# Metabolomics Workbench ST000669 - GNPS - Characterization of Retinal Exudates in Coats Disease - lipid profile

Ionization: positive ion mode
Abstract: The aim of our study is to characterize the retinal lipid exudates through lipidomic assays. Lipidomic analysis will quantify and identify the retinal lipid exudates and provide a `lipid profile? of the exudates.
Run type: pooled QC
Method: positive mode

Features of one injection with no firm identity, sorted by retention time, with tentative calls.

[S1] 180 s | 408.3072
250.1775 / 1.000, 408.3091 / 0.705 C24H42NO4+ precursor, 221.1745 / 0.618 C11H25O4+ (C13H17N lost), 149.0227 / 0.606 C8H5O3+, 266.1729 / 0.347 C15H24NO3+ (C9H18O lost), 362.3041 / 0.230 C23H40NO2+ (CH2O2 lost), 391.2844 / 0.213 C24H39O4+ (NH3 lost), 406.2911 / 0.212, 279.1556 / 0.106, 81.0191 / 0.104 CH5O4+.
ID: Tentative composition C24H42NO4+. This scan alone may not settle the call. (p = 0.87)

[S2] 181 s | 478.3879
88.1129 / 1.000 C5H14N+, 478.3888 / 0.652 C29H52NO4+ precursor, 443.3808 / 0.088, 59.0632 / 0.040, 267.0082 / 0.029, 234.2046 / 0.027, 461.3608 / 0.026, 419.2339 / 0.024, 165.0888 / 0.023, 443.2671 / 0.021.
ID: Tentative composition C29H52NO4+. Likely class: Steroids and steroid derivatives. (p = 0.76)

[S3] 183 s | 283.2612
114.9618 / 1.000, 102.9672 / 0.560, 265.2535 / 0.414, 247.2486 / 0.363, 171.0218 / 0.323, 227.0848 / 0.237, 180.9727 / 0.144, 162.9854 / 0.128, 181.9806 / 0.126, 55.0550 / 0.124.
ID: Fragments with one fitting formula: 55.0550 C4H7+.

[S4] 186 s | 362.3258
327.2887 / 1.000 C20H39O3+ (H2O + NH3 lost), 345.2986 / 0.555 C20H41O4+ (NH3 lost), 253.2516 / 0.259 C17H33O+ (C3H11NO3 lost), 362.3257 / 0.088 C20H44NO4+ precursor, 271.2628 / 0.057 C17H35O2+ (C3H9NO2 lost), 57.0714 / 0.053, 95.0857 / 0.040, 71.0870 / 0.039, 85.1018 / 0.029, 123.1161 / 0.024.
ID: Probably MG 17:0, C20H40O4, as [M+NH4]+. (p = 0.83)

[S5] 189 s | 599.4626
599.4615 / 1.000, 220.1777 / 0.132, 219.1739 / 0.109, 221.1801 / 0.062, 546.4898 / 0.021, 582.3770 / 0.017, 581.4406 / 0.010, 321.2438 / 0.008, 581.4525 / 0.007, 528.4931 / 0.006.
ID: Tentative composition C36H64NaO5+. Another ion of the same compound would help confirm this.

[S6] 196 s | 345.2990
327.2890 / 1.000 C20H39O3+ (H2O lost), 328.0838 / 0.253, 345.3032 / 0.233 C20H41O4+ precursor, 253.2523 / 0.229 C17H33O+ (C3H8O3 lost), 71.0872 / 0.075, 57.0726 / 0.069, 271.2661 / 0.064, 262.9810 / 0.061, 95.0861 / 0.051 C7H11+, 181.0156 / 0.042.
ID: Tentatively the lipid MG 17:0 (C20H40O4, [M+H]+). This scan alone may not settle the call. (p = 0.59)

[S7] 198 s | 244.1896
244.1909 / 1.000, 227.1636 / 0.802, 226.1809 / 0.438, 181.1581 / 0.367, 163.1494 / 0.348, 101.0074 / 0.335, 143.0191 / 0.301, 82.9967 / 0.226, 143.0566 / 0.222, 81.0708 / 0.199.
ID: Ion formula C13H26NO3+; adduct and structure open.

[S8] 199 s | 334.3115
334.3116 / 1.000 C22H40NO+ precursor, 317.2812 / 0.485 C22H37O+ (NH3 lost), 281.2490 / 0.123, 121.1022 / 0.095 C9H13+, 264.2356 / 0.093, 137.1325 / 0.085 C10H17+ (C12H23NO lost), 123.1199 / 0.070, 173.1299 / 0.053, 135.1181 / 0.049, 289.2970 / 0.049.
ID: Tentative composition C22H40NO+. This scan alone may not settle the call. (p = 0.78)

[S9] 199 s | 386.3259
228.1963 / 1.000 C13H26NO2+ (C9H18O2 lost), 95.0857 / 0.660 C7H11+, 244.1915 / 0.599 C13H26NO3+ (C9H18O lost), 173.1339 / 0.487, 175.1442 / 0.477, 81.0722 / 0.457, 131.0847 / 0.412 C10H11+, 193.1602 / 0.367, 97.1016 / 0.360 C7H13+, 163.1490 / 0.330 C12H19+.
ID: Tentative composition C22H44NO4+. This scan alone may not settle the call. (p = 0.75)

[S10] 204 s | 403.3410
385.3290 / 1.000 C23H45O4+ (H2O lost), 244.1896 / 0.458, 228.1982 / 0.371, 173.1330 / 0.256 C13H17+, 175.1486 / 0.204 C13H19+, 181.1594 / 0.196 C12H21O+, 163.1450 / 0.180, 193.1597 / 0.169 C13H21O+, 386.3327 / 0.159, 95.0872 / 0.144.
ID: Tentative composition C23H47O5+. (p = 0.50).
Ranked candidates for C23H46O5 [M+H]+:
8,11,14-trimethoxyicosanoic acid, CCCCCCC(CCC(CCC(CCCCCCC(=O)O)OC)OC)OC: 0.15
[3-hydroxy-2,2-bis(hydroxymethyl)propyl] octadecanoate, CCCCCCCCCCCCCCCCCC(=O)OCC(CO)(CO)CO: 0.07
8,12,15-trimethoxyicosanoic acid, CCCCCC(CCC(CCCC(CCCCCCC(=O)O)OC)OC)OC: 0.06
8,12,14-trimethoxyicosanoic acid, CCCCCCC(CC(CCCC(CCCCCCC(=O)O)OC)OC)OC: 0.06
8,11,15-trimethoxyicosanoic acid, CCCCCC(CCCC(CCC(CCCCCCC(=O)O)OC)OC)OC: 0.05
not listed: 0.61

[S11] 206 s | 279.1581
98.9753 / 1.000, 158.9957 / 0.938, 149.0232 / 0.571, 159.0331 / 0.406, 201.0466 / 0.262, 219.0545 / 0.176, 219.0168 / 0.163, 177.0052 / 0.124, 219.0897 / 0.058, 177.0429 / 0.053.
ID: Likely calcium adduct ion: CaC10H27N2O4+. (p = 0.73)

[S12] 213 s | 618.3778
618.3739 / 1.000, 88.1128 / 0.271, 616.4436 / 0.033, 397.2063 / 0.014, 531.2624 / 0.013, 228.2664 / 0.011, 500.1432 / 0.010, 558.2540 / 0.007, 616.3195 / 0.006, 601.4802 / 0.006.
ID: Fragments with one fitting formula: 88.1128 C5H14N+. Ranked ion formulas (unconfirmed): C38H52NO6+, score 0.09.

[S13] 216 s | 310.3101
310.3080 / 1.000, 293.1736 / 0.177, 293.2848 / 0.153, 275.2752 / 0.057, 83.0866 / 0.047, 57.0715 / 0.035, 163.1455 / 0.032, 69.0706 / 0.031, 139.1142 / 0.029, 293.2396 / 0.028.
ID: Ion formula C20H40NO+; adduct and structure open.

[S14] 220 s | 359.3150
341.3041 / 1.000 C21H41O3+ (H2O lost), 342.0982 / 0.562, 359.3117 / 0.450 C21H43O4+ precursor, 267.2683 / 0.377 C18H35O+ (C3H8O3 lost), 299.3170 / 0.178, 256.9645 / 0.162, 257.9665 / 0.131, 57.0738 / 0.098, 71.0872 / 0.066, 97.1030 / 0.056.
ID: Tentatively the lipid MG 18:0 (C21H42O4, [M+H]+). This scan alone may not settle the call. (p = 0.69)

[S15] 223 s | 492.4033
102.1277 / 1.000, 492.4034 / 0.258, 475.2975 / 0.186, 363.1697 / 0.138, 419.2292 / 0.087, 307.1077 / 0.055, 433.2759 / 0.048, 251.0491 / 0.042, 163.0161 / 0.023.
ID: Fragments with one fitting formula: 102.1277 C6H16N+. Ranked ion formulas (unconfirmed): C30H54NO4+, score 0.09.

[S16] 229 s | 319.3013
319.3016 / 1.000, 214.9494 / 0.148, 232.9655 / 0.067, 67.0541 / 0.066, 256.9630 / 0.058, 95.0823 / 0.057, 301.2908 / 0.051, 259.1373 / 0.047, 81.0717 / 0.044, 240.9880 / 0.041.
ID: Precursor loses H2O to 301.2908. Fragments with one fitting formula: 67.0541 C5H7+.

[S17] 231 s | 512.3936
512.3976 / 1.000 C29H54NO6+ precursor, 177.0912 / 0.405 C11H13O2+, 379.3528 / 0.260, 421.3644 / 0.188 C27H49O3+ (C2H5NO3 lost), 477.3553 / 0.186 C29H49O5+ (H2O + NH3 lost), 467.3707 / 0.180 C28H51O5+ (CH3NO lost), 449.3611 / 0.141 C28H49O4+ (CH5NO2 lost), 495.3608 / 0.127, 327.1741 / 0.117, 133.0660 / 0.108.
ID: Likely formula C29H50O6 ([M+NH4]+, ion C29H54NO6+). This scan alone may not settle the call. (p = 0.80)

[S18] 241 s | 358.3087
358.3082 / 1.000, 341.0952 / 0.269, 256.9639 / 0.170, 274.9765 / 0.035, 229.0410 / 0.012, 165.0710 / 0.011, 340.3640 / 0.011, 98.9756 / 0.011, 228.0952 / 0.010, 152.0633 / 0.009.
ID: Tentative composition C22H41NNaO+. Another ion of the same compound would help confirm this.

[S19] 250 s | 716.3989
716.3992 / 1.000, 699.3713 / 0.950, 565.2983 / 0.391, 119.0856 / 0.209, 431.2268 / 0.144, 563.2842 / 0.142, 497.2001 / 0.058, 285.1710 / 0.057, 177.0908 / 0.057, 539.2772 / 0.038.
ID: Precursor loses NH3 to 699.3713. Ranked ion formulas (unconfirmed): C39H58NO11+, score 0.58. If right, neutral C39H54O11, [M+NH4]+. If C39H58NO11+: main product ions: 699.3713 C39H55O11+, 565.2983 C30H45O10+, 563.2842 C30H43O10+, 497.2001 C24H33O11+, 431.2268 C21H35O9+, 285.1710 C15H25O5+, 177.0908 C11H13O2+, 119.0856 C9H11+.

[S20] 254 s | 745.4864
745.4854 / 1.000 C44H65N4O6+ precursor, 219.1740 / 0.868 C15H23O+, 728.4606 / 0.121 C44H62N3O6+ (NH3 lost), 163.1115 / 0.038 C11H15O+, 672.4003 / 0.031, 203.1430 / 0.020.
ID: Tentatively CC(C)(C)c1cc(Cn2c(=O)n(Cc3cc(C(C)(C)C)c(O)c(C(C)(C)C)c3)c(=O)n(Cc3cc(C(C)(C)C)c(O)c(C(C)(C)C)c3)c2=O)ccc1O (C44H61N3O6, [M+NH4]+). Likely class: Benzene and substituted derivatives. (p = 0.67).
Ranked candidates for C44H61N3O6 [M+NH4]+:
CC(C)(C)c1cc(Cn2c(=O)n(Cc3cc(C(C)(C)C)c(O)c(C(C)(C)C)c3)c(=O)n(Cc3cc(C(C)(C)C)c(O)c(C(C)(C)C)c3)c2=O)ccc1O: 0.67
not listed: 0.33

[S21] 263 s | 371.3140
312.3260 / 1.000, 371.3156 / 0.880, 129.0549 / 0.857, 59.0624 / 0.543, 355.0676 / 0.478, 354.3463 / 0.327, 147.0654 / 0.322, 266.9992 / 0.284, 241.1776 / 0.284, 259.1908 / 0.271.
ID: Ion formula C22H43O4+; adduct and structure open.

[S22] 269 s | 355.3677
338.3404 / 1.000 C22H44NO+ (NH3 lost), 321.3155 / 0.370, 303.3046 / 0.225, 135.1167 / 0.073 C10H15+, 83.0871 / 0.064, 69.0721 / 0.060, 149.1324 / 0.058 C11H17+, 97.1022 / 0.058 C7H13+, 121.1014 / 0.051 C9H13+, 57.0723 / 0.043.
ID: Tentative composition C22H47N2O+. (p = 0.81)

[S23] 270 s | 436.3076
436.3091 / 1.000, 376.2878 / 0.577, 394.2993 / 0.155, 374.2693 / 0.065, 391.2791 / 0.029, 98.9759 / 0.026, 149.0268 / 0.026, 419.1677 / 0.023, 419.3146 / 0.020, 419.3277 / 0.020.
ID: Precursor loses C2H2O to 394.2993, C2H4O2 to 376.2878. Ranked ion formulas (unconfirmed): C22H46NO5S+, score 0.53. If C22H46NO5S+: fragments: 394.2993 C20H44NO4S+, 376.2878 C20H42NO3S+, 374.2693 C20H40NO3S+, 149.0268 C5H9O3S+, 98.9759 H3O4S+.

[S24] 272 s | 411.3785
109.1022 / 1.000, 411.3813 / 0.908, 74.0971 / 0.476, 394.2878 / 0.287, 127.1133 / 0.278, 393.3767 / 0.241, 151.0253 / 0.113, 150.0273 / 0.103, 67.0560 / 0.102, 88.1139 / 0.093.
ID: Tentative composition C26H51O3+. This scan alone may not settle the call.

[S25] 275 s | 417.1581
417.1584 / 1.000 C19H31O6P2+ precursor, 335.1768 / 0.124 C19H28O3P+ (H3O3P lost), 361.0962 / 0.120 C15H23O6P2+ (C4H8 lost), 279.1143 / 0.082 C15H20O3P+ (C4H11O3P lost), 147.1166 / 0.071 C11H15+, 223.0517 / 0.067 C11H12O3P+ (C8H19O3P lost), 229.0020 / 0.064 C5H11O6P2+ (C14H20 lost), 305.0336 / 0.055 C11H15O6P2+ (C8H16 lost), 271.2054 / 0.052, 215.1426 / 0.045 C15H19O+.
ID: Likely formula C19H30O6P2 ([M+H]+, ion C19H31O6P2+). (p = 0.87).
Ranked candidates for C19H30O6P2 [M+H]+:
CC(C)(C)c1ccc(OP2OCC3(COP(O)OC3)CO2)c(C(C)(C)C)c1: 0.49
not listed: 0.51

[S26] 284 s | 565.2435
565.2434 / 1.000 C29H43O7P2+ precursor, 509.1816 / 0.684 C25H35O7P2+ (C4H8 lost), 453.1208 / 0.166 C21H27O7P2+ (C8H16 lost), 223.0510 / 0.156, 279.1129 / 0.101, 335.1749 / 0.064, 271.2056 / 0.042 C19H27O+, 397.0590 / 0.032 C17H19O7P2+ (C12H24 lost), 215.1414 / 0.025, 241.0632 / 0.021.
ID: Tentative composition C29H43O7P2+. (p = 0.58)

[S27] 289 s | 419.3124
149.0233 / 1.000 C8H5O3+, 419.3139 / 0.896 C26H43O4+ precursor, 275.1630 / 0.284 C17H23O3+ (C9H20O lost), 127.1482 / 0.239 C9H19+, 71.0867 / 0.200 C5H11+, 85.1030 / 0.168, 293.1743 / 0.124 C17H25O4+ (C9H18 lost), 57.0721 / 0.111, 167.0336 / 0.063 C8H7O4+, 384.3217 / 0.048.
ID: [M+H]+ of C26H42O4; probably Diisononyl phthalate, CC(C)CCCCCCOC(=O)c1ccccc1C(=O)OCCCCCCC(C)C or a near isomer. Likely class: Benzene and substituted derivatives. (p = 0.76).
Ranked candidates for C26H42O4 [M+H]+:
Diisononyl phthalate, CC(C)CCCCCCOC(=O)c1ccccc1C(=O)OCCCCCCC(C)C: 0.76
Bis(3,5,5-trimethylhexyl) phthalate, CC(CCOC(=O)c1ccccc1C(=O)OCCC(C)CC(C)(C)C)CC(C)(C)C: 0.08
not listed: 0.16

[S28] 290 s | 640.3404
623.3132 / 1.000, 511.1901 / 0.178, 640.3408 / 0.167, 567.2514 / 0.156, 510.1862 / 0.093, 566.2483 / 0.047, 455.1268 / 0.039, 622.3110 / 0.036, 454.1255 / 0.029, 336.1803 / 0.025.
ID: Precursor loses NH3 to 623.3132. Ranked ion formulas (unconfirmed): C31H50N3O11+, score 0.21.

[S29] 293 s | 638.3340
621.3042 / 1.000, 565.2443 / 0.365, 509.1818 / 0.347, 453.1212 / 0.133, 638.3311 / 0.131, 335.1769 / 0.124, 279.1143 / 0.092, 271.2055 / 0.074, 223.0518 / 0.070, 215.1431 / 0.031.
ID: Tentative composition C33H54NO7P2+.

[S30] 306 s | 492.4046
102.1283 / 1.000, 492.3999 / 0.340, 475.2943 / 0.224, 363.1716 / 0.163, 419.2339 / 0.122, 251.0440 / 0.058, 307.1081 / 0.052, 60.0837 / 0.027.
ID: Fragments with one fitting formula: 102.1283 C6H16N+. Ranked ion formulas (unconfirmed): C30H54NO4+, score 0.20.

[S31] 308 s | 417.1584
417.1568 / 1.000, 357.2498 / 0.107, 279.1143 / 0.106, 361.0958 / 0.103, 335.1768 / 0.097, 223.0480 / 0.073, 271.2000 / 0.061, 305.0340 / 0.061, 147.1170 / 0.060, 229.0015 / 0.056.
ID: Tentative composition C19H31O6P2+.

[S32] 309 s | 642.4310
625.4084 / 1.000 C38H57O7+ (NH3 lost), 642.4344 / 0.558 C38H60NO7+ precursor, 355.0691 / 0.127, 105.0703 / 0.115 C8H9+, 385.2963 / 0.077 C22H41O5+, 371.1019 / 0.069, 505.3537 / 0.056 C30H49O6+ (C8H11NO lost), 237.0797 / 0.047, 331.1323 / 0.039, 445.1158 / 0.039.
ID: Tentative composition C38H60NO7+. (p = 0.51).
Ranked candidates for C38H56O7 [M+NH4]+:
CCCCCCCCCCCCCCCC(=O)OCC(O)C1OC(c2ccc(C)cc2)OC2COC(c3ccc(C)cc3)OC21 (in silico): 0.10
not listed: 0.90

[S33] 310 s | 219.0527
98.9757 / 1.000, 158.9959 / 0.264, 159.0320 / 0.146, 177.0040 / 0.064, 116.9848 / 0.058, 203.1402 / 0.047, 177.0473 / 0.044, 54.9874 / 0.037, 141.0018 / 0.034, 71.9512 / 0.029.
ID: Reads as metal adduct ion. (p = 0.60)

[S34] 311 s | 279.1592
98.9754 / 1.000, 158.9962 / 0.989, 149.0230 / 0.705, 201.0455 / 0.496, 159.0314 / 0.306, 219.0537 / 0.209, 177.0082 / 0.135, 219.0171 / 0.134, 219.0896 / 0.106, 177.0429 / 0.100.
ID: Likely calcium adduct ion: CaC10H27N2O4+. (p = 0.73)
